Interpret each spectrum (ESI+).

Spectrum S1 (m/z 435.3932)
88.0747(5.3) = C4H10NO+
228.2303(77.6) = C14H30NO+
229.2334(11.8)
310.3080(100.0) = C20H40NO+
311.3129(12.4)
Annotation: Tentative composition C27H51N2O2+. tR 12.7 min.
Ranked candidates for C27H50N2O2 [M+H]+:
- 0.17 CCCCCCCCCCCCCC(=O)N(C(=O)NC1CCCCC1)C1CCCCC1 (in silico)
- 0.83 not listed

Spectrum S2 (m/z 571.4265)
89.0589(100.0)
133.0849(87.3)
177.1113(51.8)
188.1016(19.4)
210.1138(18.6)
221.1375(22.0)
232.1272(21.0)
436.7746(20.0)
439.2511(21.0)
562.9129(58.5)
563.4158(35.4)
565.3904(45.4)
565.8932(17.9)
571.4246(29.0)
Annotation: Fragments with one fitting formula: 89.0589 C4H9O2+. Possible markers: 89.0589 (polyethylene glycol unit). Formula: undetermined. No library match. tR 12.7 min.

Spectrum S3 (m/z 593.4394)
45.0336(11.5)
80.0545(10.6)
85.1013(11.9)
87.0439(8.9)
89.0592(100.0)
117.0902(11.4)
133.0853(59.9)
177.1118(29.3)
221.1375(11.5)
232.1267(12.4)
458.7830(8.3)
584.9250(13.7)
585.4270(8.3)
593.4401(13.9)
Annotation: Fragments with one fitting formula: 89.0592 C4H9O2+, 87.0439 C4H7O2+, 85.1013 C6H13+, 45.0336 C2H5O+. Possible markers: 89.0592 (polyethylene glycol unit). Formula: undetermined. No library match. tR 12.7 min.

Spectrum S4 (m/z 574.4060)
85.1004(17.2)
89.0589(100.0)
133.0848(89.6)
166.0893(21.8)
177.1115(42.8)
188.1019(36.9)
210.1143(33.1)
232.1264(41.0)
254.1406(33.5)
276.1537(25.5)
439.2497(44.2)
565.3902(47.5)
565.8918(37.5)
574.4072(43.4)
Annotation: Fragments with one fitting formula: 89.0589 C4H9O2+, 85.1004 C6H13+. Possible markers: 89.0589 (polyethylene glycol unit). Formula: undetermined. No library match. tR 12.7 min.

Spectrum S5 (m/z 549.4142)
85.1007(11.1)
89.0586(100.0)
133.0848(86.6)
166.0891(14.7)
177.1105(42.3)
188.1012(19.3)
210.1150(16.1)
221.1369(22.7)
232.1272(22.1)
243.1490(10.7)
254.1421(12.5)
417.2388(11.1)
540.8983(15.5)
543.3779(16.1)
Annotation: Fragments with one fitting formula: 89.0586 C4H9O2+, 85.1007 C6H13+. Possible markers: 89.0586 (polyethylene glycol unit). Formula: undetermined. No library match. tR 12.7 min.

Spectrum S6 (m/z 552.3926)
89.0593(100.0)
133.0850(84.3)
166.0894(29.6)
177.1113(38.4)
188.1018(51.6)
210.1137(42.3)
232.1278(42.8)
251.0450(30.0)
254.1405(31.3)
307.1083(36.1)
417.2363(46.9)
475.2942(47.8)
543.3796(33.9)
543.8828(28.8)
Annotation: Fragments with one fitting formula: 89.0593 C4H9O2+. Possible markers: 89.0593 (polyethylene glycol unit). Formula: undetermined. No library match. tR 12.7 min.

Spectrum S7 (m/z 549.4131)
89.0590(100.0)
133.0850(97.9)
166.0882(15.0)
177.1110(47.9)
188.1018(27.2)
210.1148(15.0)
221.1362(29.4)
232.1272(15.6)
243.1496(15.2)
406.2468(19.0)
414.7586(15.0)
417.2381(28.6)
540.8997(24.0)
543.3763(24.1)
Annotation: Fragments with one fitting formula: 89.0590 C4H9O2+. Possible markers: 89.0590 (polyethylene glycol unit). Formula: undetermined. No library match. tR 12.7 min.

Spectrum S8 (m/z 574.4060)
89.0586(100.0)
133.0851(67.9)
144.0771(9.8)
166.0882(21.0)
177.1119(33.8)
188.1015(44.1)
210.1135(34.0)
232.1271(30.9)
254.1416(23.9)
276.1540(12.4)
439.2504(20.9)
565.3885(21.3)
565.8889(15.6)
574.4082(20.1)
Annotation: Fragments with one fitting formula: 89.0586 C4H9O2+. Possible markers: 89.0586 (polyethylene glycol unit). Formula: undetermined. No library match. tR 12.7 min.

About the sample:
Mass spectrometer: ESI-qQTOF Impact II
Medium: A1 medium
Run type: medium control
Data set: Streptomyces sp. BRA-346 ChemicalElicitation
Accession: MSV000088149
